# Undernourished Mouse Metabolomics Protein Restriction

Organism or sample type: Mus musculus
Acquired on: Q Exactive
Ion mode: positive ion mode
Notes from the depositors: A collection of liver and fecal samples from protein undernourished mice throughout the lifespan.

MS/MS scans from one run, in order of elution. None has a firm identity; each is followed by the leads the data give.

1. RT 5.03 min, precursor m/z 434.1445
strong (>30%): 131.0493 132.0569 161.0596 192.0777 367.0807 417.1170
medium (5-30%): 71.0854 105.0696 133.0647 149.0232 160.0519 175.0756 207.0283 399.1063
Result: [M+NH4]+ of C21H20O9; a weak lead is Cleomiscosin C, COc1cc(C2Oc3c(OC)cc4ccc(=O)oc4c3OC2CO)cc(OC)c1O or something close to it. (p = 0.51).
Assigned peaks: m/z 71.0854 C5H11+ | m/z 105.0696 C8H9+ | m/z 131.0493 C9H7O+ | m/z 132.0569 C9H8O+• | m/z 133.0647 C9H9O+ | m/z 149.0232 C8H5O3+ | m/z 160.0519 C10H8O2+• | m/z 161.0596 C10H9O2+ | m/z 175.0756 C11H11O2+ | m/z 192.0777 C11H12O3+• | m/z 207.0283 C10H7O5+ | m/z 367.0807 C20H15O7+ | m/z 399.1063 C21H19O8+ | m/z 417.1170 C21H21O9+
Chance of each structure for C21H20O9 [M+NH4]+: Cleomiscosin C, COc1cc(C2Oc3c(OC)cc4ccc(=O)oc4c3OC2CO)cc(OC)c1O 21% | Clemiscosin D, COc1cc(C2Oc3c(c(OC)cc4ccc(=O)oc34)OC2CO)cc(OC)c1O 6% | something else 73%

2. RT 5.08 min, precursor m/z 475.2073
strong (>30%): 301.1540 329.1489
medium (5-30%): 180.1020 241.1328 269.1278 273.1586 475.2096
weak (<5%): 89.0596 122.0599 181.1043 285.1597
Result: Precursor loses C6H10O4 to 329.1489. Candidate ion formulas, none certain: C24H31N2O8+ 0.65. Under C24H31N2O8+: fragment formulas: 329.1489 C18H21N2O4+, 301.1540 C17H21N2O3+, 285.1597 C17H21N2O2+, 273.1586 C16H21N2O2+, 269.1278 C16H17N2O2+, 241.1328 C15H17N2O+, 180.1020 C10H14NO2+, 122.0599 C7H8NO+, 89.0596 C4H9O2+. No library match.

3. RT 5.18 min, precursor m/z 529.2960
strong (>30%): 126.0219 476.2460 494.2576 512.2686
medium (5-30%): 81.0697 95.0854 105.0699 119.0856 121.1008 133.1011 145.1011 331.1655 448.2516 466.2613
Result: Likely formula C26H41NO7S ([M+NH4]+, ion C26H45N2O7S+). (p = 0.88).
Assigned peaks: m/z 81.0697 C6H9+ | m/z 95.0854 C7H11+ | m/z 105.0699 C8H9+ | m/z 119.0856 C9H11+ | m/z 121.1008 C9H13+ | m/z 126.0219 C2H8NO3S+ | m/z 133.1011 C10H13+ | m/z 145.1011 C11H13+ | m/z 448.2516 C25H38NO4S+ | m/z 466.2613 C25H40NO5S+ | m/z 476.2460 C26H38NO5S+ | m/z 494.2576 C26H40NO6S+ | m/z 512.2686 C26H42NO7S+

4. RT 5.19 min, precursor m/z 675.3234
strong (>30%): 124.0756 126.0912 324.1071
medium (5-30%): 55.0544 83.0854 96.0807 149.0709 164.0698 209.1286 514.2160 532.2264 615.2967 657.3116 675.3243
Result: Precursor loses H2O to 657.3116. Fragments with one fitting formula: 126.0912 C7H12NO+, 124.0756 C7H10NO+, 96.0807 C6H10N+, 83.0854 C6H11+, 55.0544 C4H7+. Candidate ion formulas, none certain: C33H47N4O11+ 0.30. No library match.

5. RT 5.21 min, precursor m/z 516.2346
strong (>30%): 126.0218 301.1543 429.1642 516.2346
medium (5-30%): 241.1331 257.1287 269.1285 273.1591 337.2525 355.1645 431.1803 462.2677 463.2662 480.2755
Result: Candidate ion formulas, none certain: C26H34N3O8+ 0.24. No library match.

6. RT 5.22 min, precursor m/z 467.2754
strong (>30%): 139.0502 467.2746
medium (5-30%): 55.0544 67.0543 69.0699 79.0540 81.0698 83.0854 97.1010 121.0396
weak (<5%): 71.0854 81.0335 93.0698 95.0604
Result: Candidate ion formulas, none certain: C24H39N2O7+ 0.86. The first would be C24H38N2O7 as [M+H]+. Under C24H39N2O7+: assigned ions: 139.0502 C6H7N2O2+, 121.0396 C6H5N2O+, 97.1010 C7H13+, 95.0604 C5H7N2+, 93.0698 C7H9+, 83.0854 C6H11+, 81.0698 C6H9+, 81.0335 C5H5O+, 79.0540 C6H7+, 71.0854 C5H11+, 69.0699 C5H9+, 67.0543 C5H7+, 55.0544 C4H7+. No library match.

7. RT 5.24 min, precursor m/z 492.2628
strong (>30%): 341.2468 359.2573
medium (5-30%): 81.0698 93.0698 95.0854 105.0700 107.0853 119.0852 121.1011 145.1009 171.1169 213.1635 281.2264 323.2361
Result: Tentative composition C23H42NO8S+. A better scan would help confirm this.

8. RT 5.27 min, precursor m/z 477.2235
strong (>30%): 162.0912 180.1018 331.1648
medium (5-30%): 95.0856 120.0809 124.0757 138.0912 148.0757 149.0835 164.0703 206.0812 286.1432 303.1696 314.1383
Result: Precursor loses C6H10O4 to 331.1648. Candidate ion formulas, none certain: C24H33N2O8+ 0.50. Under C24H33N2O8+: fragments: 331.1648 C18H23N2O4+, 314.1383 C18H20NO4+, 303.1696 C17H23N2O3+, 286.1432 C17H20NO3+, 206.0812 C11H12NO3+, 180.1018 C10H14NO2+, 164.0703 C9H10NO2+, 162.0912 C10H12NO+, 148.0757 C9H10NO+, 138.0912 C8H12NO+, 124.0757 C7H10NO+, 120.0809 C8H10N+, 95.0856 C7H11+. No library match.

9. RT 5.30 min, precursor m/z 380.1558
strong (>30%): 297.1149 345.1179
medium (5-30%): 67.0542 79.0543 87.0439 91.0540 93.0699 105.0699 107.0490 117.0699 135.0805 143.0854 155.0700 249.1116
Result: Precursor loses H2O + NH3 to 345.1179. Fragments with one fitting formula: 155.0700 C8H11O3+, 143.0854 C11H11+, 135.0805 C9H11O+, 117.0699 C9H9+, 107.0490 C7H7O+, 105.0699 C8H9+, 93.0699 C7H9+, 91.0540 C7H7+, 87.0439 C4H7O2+, 79.0543 C6H7+, 67.0542 C5H7+. No formula scored well. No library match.

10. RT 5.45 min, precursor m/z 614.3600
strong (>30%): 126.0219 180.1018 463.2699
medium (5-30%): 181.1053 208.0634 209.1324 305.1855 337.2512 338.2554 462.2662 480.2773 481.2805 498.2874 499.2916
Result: Candidate ion formulas, none certain: C27H57N3O8PS+ 0.20. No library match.

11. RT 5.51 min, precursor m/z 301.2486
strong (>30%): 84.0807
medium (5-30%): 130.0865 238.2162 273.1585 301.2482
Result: Tentatively Lys-C10:0, CCCCCCCCCC(=O)NC(CCCCN)C(=O)O (C16H32N2O3, [M+H]+). Likely class: Carboxylic acids and derivatives. (p = 0.51).
Assigned peaks: m/z 84.0807 C5H10N+ | m/z 130.0865 C6H12NO2+ | m/z 238.2162 C15H28NO+ | m/z 301.2482 C16H33N2O3+ precursor
Chance of each structure for C16H32N2O3 [M+H]+: Lys-C10:0, CCCCCCCCCC(=O)NC(CCCCN)C(=O)O 51% | C10:0 N-Acyl Lysine, CCCCCCCCCC(=O)NCCCCC(N)C(=O)O 4% | something else 45%

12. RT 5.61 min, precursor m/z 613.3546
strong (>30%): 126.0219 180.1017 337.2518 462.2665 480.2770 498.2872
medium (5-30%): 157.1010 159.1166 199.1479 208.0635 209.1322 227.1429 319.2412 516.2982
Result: Fragments with one fitting formula: 159.1166 C12H15+, 157.1010 C12H13+. No formula scored well. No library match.

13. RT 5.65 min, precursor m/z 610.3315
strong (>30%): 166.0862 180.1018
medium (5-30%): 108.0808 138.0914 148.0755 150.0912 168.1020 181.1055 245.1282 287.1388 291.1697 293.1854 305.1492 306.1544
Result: Likely formula C33H44N4O7 ([M+H]+, ion C33H45N4O7+). What was isolated is the M+1 isotope of that ion. (p = 0.74)

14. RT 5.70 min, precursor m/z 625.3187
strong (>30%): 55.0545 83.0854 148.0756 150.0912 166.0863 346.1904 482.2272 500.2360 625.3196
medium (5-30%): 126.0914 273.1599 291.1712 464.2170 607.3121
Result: Fragments with one fitting formula: 150.0912 C9H12NO+, 126.0914 C7H12NO+, 83.0854 C6H11+, 55.0545 C4H7+. No formula scored well. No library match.

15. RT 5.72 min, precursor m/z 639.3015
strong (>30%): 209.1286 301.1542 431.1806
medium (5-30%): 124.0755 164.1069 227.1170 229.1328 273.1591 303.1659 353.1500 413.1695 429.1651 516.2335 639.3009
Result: Fragments with one fitting formula: 164.1069 C10H14NO+, 124.0755 C7H10NO+. No formula scored well. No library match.
